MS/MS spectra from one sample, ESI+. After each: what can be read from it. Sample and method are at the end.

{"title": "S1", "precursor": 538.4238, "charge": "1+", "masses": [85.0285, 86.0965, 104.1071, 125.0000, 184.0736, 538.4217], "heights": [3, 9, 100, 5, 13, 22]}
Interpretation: C28H61NO6P+; most likely C28H60NO6P as [M+H]+. No structure assigned. Class: Glycerophospholipids. Confidence 0.87.
Peaks:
  538.4217: C28H61NO6P+ (precursor)
  184.0736: C5H15NO4P+
  125.0000: C2H6O4P+
  104.1071: C5H14NO+
  86.0965: C5H12N+

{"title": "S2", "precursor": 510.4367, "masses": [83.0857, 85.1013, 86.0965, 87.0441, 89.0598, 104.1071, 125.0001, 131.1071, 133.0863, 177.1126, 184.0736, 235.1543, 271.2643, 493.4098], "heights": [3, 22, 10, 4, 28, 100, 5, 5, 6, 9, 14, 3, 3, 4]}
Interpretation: Ion formula C27H60NO7+; adduct and structure open. Class: Organooxygen compounds. A better scan would help confirm this. Confidence 0.91.
Peaks:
  131.1071: C7H15O2+
  85.1013: C6H13+

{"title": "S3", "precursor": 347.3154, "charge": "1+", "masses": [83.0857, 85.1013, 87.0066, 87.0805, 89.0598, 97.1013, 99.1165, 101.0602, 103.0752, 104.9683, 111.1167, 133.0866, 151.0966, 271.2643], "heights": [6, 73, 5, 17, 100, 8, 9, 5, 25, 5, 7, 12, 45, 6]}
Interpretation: C20H43O4+; most likely C20H42O4 as [M+H]+. No structure assigned. Class: Organooxygen compounds. Confidence 0.98.
Chance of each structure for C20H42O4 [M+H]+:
  16% 2-[2-(2-tetradecoxyethoxy)ethoxy]ethanol, CCCCCCCCCCCCCCOCCOCCOCCO
  5% CCCCCCCCCCCCOCCOCC(C)OCC(C)O (in silico)
  79% not listed
Peaks:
  271.2643: C17H35O2+ loss of C3H8O2
  151.0966: C6H15O4+ loss of C14H28
  111.1167: C8H15+
  103.0752: C5H11O2+
  101.0602: C5H9O2+
  99.1165: C7H15+
  97.1013: C7H13+
  87.0805: C5H11O+
  85.1013: C6H13+
  83.0857: C6H11+

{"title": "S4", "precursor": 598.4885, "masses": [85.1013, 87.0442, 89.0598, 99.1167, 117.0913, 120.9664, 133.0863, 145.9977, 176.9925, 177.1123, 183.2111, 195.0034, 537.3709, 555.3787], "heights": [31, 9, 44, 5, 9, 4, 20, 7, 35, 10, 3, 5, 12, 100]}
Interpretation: C31H68NO9+; most likely C31H64O9 as [M+NH4]+. No structure assigned. Some main peaks are unassigned, so the spectrum may be mixed.

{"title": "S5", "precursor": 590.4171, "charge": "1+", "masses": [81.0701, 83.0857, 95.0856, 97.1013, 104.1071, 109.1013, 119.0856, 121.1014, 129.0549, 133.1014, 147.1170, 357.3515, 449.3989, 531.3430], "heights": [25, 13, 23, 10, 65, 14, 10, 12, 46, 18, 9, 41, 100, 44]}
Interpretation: C31H61NO7P+; most likely C31H60NO7P as [M+H]+. No structure assigned. Class: Glycerophospholipids. A better scan would help confirm this. Confidence 0.90.
Peaks:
  449.3989: C29H53O3+ loss of C2H8NO4P
  357.3515: C26H45+
  147.1170: C11H15+
  133.1014: C10H13+
  129.0549: C6H9O3+
  121.1014: C9H13+
  119.0856: C9H11+
  109.1013: C8H13+
  104.1071: C5H14NO+
  97.1013: C7H13+
  95.0856: C7H11+
  83.0857: C6H11+
  81.0701: C6H9+

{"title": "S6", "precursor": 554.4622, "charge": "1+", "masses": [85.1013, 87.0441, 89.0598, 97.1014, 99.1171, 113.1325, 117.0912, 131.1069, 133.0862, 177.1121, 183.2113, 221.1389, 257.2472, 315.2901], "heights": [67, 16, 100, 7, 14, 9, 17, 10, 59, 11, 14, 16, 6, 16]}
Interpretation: C29H64NO8+; most likely C29H60O8 as [M+NH4]+. No structure assigned. Class: Organooxygen compounds. Confidence 0.99.
Chance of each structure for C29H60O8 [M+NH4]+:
  27% CCCCCCCCCCCCCOCC(C)OCC(C)OCCOCCOCCOCCOCCO
  73% not listed
Peaks:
  257.2472: C16H33O2+
  183.2113: C13H27+
  131.1069: C7H15O2+
  117.0912: C6H13O2+
  113.1325: C8H17+
  99.1171: C7H15+
  97.1014: C7H13+
  87.0441: C4H7O2+
  85.1013: C6H13+

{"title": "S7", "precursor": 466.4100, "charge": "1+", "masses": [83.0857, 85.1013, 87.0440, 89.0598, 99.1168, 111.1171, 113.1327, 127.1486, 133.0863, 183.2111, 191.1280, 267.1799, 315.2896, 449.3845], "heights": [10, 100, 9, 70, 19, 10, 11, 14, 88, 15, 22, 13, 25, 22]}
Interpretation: C25H56NO6+; most likely C25H52O6 as [M+NH4]+. No structure assigned. Class: Organooxygen compounds. Confidence 0.99.
Chance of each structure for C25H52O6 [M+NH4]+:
  10% CCCCCCCCCCCCCOCC(C)OCC(C)OCCOCCOCCO
  90% not listed
Peaks:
  449.3845: C25H53O6+ loss of NH3
  267.1799: C12H27O6+ loss of C13H29N
  191.1280: C9H19O4+
  183.2111: C13H27+
  127.1486: C9H19+
  113.1327: C8H17+
  111.1171: C8H15+
  99.1168: C7H15+
  87.0440: C4H7O2+
  85.1013: C6H13+
  83.0857: C6H11+

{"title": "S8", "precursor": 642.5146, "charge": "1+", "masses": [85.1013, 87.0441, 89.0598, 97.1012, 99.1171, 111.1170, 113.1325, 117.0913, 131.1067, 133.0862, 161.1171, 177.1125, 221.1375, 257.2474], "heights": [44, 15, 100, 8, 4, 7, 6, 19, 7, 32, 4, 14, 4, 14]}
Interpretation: C33H72NO10+; most likely C33H68O10 as [M+NH4]+. No structure assigned. Class: Organooxygen compounds. Confidence 1.00.
Chance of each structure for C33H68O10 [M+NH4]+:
  17% CCCCCCCCCCCCOCCOCCOCCOCCOCCOCCOCCOCCOCCOC(C)C
  83% not listed
Peaks:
  257.2474: C16H33O2+
  177.1125: C8H17O4+
  161.1171: C8H17O3+
  133.0862: C6H13O3+
  131.1067: C7H15O2+
  117.0913: C6H13O2+
  113.1325: C8H17+
  111.1170: C8H15+
  99.1171: C7H15+
  97.1012: C7H13+
  89.0598: C4H9O2+
  87.0441: C4H7O2+
  85.1013: C6H13+

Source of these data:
Mass spectrometer: Q Exactive
Preparation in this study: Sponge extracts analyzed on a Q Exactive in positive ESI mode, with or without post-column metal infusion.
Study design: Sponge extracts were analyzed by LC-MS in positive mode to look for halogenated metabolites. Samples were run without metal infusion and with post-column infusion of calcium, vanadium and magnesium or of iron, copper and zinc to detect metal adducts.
This injection: material: sponge extract; method: positive mode, V/Ca/Mg infusion
Dataset: 06102022 QE pos-mode
Keywords: sponge, metal, halogen
Accession: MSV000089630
